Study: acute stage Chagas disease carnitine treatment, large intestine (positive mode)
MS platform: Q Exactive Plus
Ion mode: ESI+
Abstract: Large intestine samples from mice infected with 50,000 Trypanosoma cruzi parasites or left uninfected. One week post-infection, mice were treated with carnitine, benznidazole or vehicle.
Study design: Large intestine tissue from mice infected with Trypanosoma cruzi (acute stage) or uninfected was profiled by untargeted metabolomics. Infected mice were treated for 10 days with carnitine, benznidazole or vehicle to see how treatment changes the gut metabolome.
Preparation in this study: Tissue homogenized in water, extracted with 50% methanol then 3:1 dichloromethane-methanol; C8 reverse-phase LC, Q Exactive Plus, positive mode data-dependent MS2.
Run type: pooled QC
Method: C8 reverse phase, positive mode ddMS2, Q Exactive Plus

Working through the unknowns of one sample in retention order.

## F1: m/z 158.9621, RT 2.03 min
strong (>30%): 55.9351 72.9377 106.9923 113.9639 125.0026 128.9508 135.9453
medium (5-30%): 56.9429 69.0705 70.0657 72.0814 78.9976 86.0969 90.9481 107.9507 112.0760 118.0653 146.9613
Likely inorganic or metal-containing ion. (p = 0.80)

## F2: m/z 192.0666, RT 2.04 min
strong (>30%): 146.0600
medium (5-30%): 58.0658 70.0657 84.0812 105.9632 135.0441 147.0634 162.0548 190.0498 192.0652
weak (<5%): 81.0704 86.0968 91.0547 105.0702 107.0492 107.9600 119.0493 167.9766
[M+H]+ of C10H9NO3; best candidate, uncertain: 5-hydroxyindole-3-acetic acid, O=C(O)Cc1c[nH]c2ccc(O)cc12. (p = 0.51).
Chance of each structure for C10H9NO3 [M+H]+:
- 5-hydroxyindole-3-acetic acid, O=C(O)Cc1c[nH]c2ccc(O)cc12 0.51
- other 0.49
Peak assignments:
- 192.0652: C10H10NO3+ (precursor)
- 162.0548: C9H8NO2+ (CH2O lost)
- 146.0600: C9H8NO+ (CH2O2 lost)
- 135.0441: C8H7O2+ (C2H3NO lost)

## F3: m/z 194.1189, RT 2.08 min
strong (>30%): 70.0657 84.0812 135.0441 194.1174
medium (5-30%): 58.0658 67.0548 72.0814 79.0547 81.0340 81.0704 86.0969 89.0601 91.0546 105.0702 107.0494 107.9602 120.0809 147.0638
Best ion formula, uncertain: C11H16NO2+. This scan alone may not settle the call. (p = 0.79).
Peak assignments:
- 194.1174: C11H16NO2+ (precursor)
- 135.0441: C8H7O2+ (C3H9N lost)
- 120.0809: C8H10N+ (C3H6O2 lost)
- 107.0494: C7H7O+ (C4H9NO lost)
- 105.0702: C8H9+ (C3H7NO2 lost)
- 91.0546: C7H7+
- 86.0969: C5H12N+
- 84.0812: C5H10N+
- 81.0704: C6H9+
- 81.0340: C5H5O+
- 79.0547: C6H7+
- 72.0814: C4H10N+
- 70.0657: C4H8N+
- 67.0548: C5H7+
- 58.0658: C3H8N+

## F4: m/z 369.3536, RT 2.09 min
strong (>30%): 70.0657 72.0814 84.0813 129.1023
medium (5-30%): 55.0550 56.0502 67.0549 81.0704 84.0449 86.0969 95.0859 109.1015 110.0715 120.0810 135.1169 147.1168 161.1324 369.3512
Low-mass fragments fit 161.1324 C12H17+, 147.1168 C11H15+, 135.1169 C10H15+, 120.0810 C8H10N+, 110.0715 C5H8N3+, 109.1015 C8H13+, 95.0859 C7H11+, 86.0969 C5H12N+, 84.0813 C5H10N+, 84.0449 C4H6NO+, 81.0704 C6H9+, 72.0814 C4H10N+, 70.0657 C4H8N+, 67.0549 C5H7+, 56.0502 C3H6N+, 55.0550 C4H7+. Commonly read as 110.0715 (histidine immonium), 86.0969 (leucine or isoleucine immonium), 84.0813 (lysine or pipecolate immonium), though other structures fit.

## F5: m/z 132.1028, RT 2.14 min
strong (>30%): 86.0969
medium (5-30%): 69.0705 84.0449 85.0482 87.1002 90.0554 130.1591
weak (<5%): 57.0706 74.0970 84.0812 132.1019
Tentatively Leucine, CC(C)CC(N)C(=O)O or a related isomer (C6H13NO2, [M+H]+). (p = 0.65).
Chance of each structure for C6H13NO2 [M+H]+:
- Leucine, CC(C)CC(N)C(=O)O 0.65
- Isoleucine, CCC(C)C(N)C(=O)O 0.05
- other 0.30
Peak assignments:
- 132.1019: C6H14NO2+ (precursor)
- 90.0554: C3H8NO2+ (C3H6 lost)
- 86.0969: C5H12N+ (CH2O2 lost)
- 84.0812: C5H10N+ (CH4O2 lost)
- 84.0449: C4H6NO+ (C2H8O lost)
- 69.0705: C5H9+ (CH5NO2 lost)

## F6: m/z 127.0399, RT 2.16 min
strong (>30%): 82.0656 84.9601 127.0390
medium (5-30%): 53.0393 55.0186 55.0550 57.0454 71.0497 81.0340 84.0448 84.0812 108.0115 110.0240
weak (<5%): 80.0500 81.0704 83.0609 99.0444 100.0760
Neutral losses: CH2O2 to 81.0340, C2H2O3 to 53.0393. Low-mass fragments fit 99.0444 C5H7O2+, 81.0340 C5H5O+, 71.0497 C4H7O+, 57.0454 C2H5N2+, 55.0550 C4H7+, 55.0186 C3H3O+, 53.0393 C4H5+.

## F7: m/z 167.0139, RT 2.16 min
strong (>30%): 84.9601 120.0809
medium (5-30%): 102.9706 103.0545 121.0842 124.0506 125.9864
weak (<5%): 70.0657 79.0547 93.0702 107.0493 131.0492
Reads as calcium adduct ion (CaC5H7N2O2+). This scan alone may not settle the call. (p = 0.69)

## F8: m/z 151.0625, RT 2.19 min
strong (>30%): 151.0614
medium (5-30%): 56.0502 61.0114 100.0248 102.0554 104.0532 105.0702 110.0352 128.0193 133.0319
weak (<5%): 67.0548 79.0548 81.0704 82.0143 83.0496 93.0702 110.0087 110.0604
Composition C6H7N4O+; not identified further.

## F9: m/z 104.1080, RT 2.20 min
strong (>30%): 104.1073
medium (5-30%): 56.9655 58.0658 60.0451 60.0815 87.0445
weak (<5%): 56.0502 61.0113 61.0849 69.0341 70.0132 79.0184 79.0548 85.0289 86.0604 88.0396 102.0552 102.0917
Neutral losses: C2H6O to 58.0658. Low-mass fragments fit 102.0917 C5H12NO+, 60.0815 C3H10N+, 60.0451 C2H6NO+, 58.0658 C3H8N+.

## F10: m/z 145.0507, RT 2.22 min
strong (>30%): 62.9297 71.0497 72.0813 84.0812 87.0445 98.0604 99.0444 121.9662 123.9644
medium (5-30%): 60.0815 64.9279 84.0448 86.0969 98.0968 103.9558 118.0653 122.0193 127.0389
Neutral losses: CH2O2 to 99.0444, C2H2O3 to 71.0497. Low-mass fragments fit 99.0444 C5H7O2+, 87.0445 C4H7O2+, 84.0448 C4H6NO+, 71.0497 C4H7O+. Commonly read as 84.0448 (glutamate or glutamine fragment), though other structures fit.

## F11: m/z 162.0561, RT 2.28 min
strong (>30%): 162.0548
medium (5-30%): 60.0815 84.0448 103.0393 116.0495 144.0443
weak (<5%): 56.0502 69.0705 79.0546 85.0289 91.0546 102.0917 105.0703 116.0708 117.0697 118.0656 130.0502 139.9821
Best ion formula, uncertain: C9H8NO2+.

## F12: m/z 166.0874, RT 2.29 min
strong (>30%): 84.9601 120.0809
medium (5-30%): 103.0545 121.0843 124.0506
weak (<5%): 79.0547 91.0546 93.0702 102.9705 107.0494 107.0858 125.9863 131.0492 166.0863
[M+H]+ of C9H11NO2; best candidate, uncertain: Phenylalanine, NC(Cc1ccccc1)C(=O)O. (p = 0.56).
Chance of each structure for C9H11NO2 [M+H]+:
- Phenylalanine, NC(Cc1ccccc1)C(=O)O 0.56
- other 0.44
Peak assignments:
- 166.0863: C9H12NO2+ (precursor)
- 120.0809: C8H10N+ (CH2O2 lost)
- 103.0545: C8H7+ (CH5NO2 lost)

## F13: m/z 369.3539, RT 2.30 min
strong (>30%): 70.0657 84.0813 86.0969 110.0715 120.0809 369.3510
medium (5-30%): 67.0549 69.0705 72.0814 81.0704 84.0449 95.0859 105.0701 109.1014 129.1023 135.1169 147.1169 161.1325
Low-mass fragments fit 161.1325 C12H17+, 147.1169 C11H15+, 135.1169 C10H15+, 120.0809 C8H10N+, 110.0715 C5H8N3+, 109.1014 C8H13+, 105.0701 C8H9+, 95.0859 C7H11+, 86.0969 C5H12N+, 84.0813 C5H10N+, 84.0449 C4H6NO+, 81.0704 C6H9+, 72.0814 C4H10N+, 70.0657 C4H8N+, 69.0705 C5H9+, 67.0549 C5H7+. Commonly read as 120.0809 (phenylalanine immonium), 110.0715 (histidine immonium), 86.0969 (leucine or isoleucine immonium), though other structures fit.

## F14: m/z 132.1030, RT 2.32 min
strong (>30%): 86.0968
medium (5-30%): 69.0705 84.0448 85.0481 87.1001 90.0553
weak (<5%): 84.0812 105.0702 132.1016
Neutral losses: C3H6 to 90.0553, CH2O2 to 86.0968. Low-mass fragments fit 90.0553 C3H8NO2+, 86.0968 C5H12N+, 69.0705 C5H9+. Commonly read as 86.0968 (leucine or isoleucine immonium), though other structures fit.

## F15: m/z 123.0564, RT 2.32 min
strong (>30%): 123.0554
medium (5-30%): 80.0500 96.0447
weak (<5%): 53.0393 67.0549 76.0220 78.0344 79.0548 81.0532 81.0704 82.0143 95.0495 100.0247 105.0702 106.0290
Neutral losses: HCN to 96.0447, HNCO to 80.0500, CH3NO to 78.0344. Low-mass fragments fit 96.0447 C5H6NO+, 95.0495 C6H7O+, 80.0500 C5H6N+, 78.0344 C5H4N+.

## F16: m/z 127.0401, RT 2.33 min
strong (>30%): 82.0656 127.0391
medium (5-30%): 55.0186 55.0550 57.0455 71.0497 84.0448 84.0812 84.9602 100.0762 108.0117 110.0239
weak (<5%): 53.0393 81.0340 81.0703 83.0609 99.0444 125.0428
Low-mass fragments fit 99.0444 C5H7O2+, 81.0340 C5H5O+, 71.0497 C4H7O+, 57.0455 C2H5N2+, 55.0550 C4H7+, 55.0186 C3H3O+, 53.0393 C4H5+.

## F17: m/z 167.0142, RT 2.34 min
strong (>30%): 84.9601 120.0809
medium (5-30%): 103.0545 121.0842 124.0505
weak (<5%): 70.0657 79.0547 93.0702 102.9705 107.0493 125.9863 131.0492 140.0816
No annotation.

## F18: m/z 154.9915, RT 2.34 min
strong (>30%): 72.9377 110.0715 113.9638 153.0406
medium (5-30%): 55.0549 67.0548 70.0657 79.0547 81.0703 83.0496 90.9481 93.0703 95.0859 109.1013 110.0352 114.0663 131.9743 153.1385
Reads as iron adduct ion (FeC4H7N2O+). (p = 0.94)

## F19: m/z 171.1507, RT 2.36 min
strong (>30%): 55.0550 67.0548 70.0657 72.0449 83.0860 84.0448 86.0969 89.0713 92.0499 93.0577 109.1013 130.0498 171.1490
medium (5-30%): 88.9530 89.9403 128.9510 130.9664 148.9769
Low-mass fragments fit 109.1013 C8H13+, 89.0713 C3H9N2O+, 86.0969 C5H12N+, 84.0448 C4H6NO+, 83.0860 C6H11+, 72.0449 C3H6NO+, 70.0657 C4H8N+, 67.0548 C5H7+, 55.0550 C4H7+. Commonly read as 86.0969 (leucine or isoleucine immonium), 84.0448 (glutamate or glutamine fragment), 70.0657 (proline immonium), though other structures fit.

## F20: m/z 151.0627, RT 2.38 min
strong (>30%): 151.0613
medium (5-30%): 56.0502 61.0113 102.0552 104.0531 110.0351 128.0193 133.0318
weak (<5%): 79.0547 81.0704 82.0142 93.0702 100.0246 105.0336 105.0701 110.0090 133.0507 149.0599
Low-mass fragments fit 110.0351 C4H4N3O+, 105.0701 C8H9+, 93.0702 C7H9+, 81.0704 C6H9+, 79.0547 C6H7+, 56.0502 C3H6N+.

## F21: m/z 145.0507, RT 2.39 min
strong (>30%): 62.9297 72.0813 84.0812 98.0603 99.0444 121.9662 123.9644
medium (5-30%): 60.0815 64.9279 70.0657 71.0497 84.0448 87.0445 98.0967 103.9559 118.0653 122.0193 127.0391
Neutral losses: CH2O2 to 99.0444, C2H2O3 to 71.0497. Low-mass fragments fit 99.0444 C5H7O2+, 87.0445 C4H7O2+, 84.0448 C4H6NO+, 71.0497 C4H7O+. Commonly read as 84.0448 (glutamate or glutamine fragment), though other structures fit.

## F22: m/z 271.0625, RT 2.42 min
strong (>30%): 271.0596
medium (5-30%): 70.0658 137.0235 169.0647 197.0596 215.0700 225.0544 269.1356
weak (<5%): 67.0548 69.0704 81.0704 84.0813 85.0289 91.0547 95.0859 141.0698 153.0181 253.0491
Low-mass fragments fit 141.0698 C11H9+, 95.0859 C7H11+, 91.0547 C7H7+, 85.0289 C4H5O2+, 81.0704 C6H9+, 70.0658 C4H8N+, 69.0704 C5H9+, 67.0548 C5H7+. Commonly read as 91.0547 (benzyl or tropylium), 70.0658 (proline immonium), though other structures fit.

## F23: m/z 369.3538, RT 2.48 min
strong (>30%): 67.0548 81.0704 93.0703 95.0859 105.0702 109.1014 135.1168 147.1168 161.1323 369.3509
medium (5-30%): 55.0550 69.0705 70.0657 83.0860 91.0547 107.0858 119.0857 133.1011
Low-mass fragments fit 161.1323 C12H17+, 147.1168 C11H15+, 135.1168 C10H15+, 133.1011 C10H13+, 119.0857 C9H11+, 109.1014 C8H13+, 107.0858 C8H11+, 105.0702 C8H9+, 95.0859 C7H11+, 93.0703 C7H9+, 91.0547 C7H7+, 83.0860 C6H11+, 81.0704 C6H9+, 70.0657 C4H8N+, 69.0705 C5H9+, 67.0548 C5H7+, 55.0550 C4H7+. Commonly read as 91.0547 (benzyl or tropylium), 70.0657 (proline immonium), though other structures fit.

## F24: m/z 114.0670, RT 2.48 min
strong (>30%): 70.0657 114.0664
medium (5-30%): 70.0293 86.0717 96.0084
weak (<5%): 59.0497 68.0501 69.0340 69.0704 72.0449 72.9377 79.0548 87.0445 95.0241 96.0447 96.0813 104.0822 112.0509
Ion C4H8N3O+, likely [M+H]+ of C4H7N3O; structure open.

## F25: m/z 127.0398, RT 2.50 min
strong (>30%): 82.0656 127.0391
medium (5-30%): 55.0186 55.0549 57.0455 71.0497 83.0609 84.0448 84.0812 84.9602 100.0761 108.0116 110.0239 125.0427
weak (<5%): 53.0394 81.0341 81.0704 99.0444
Best ion formula, uncertain: C6H7O3+.
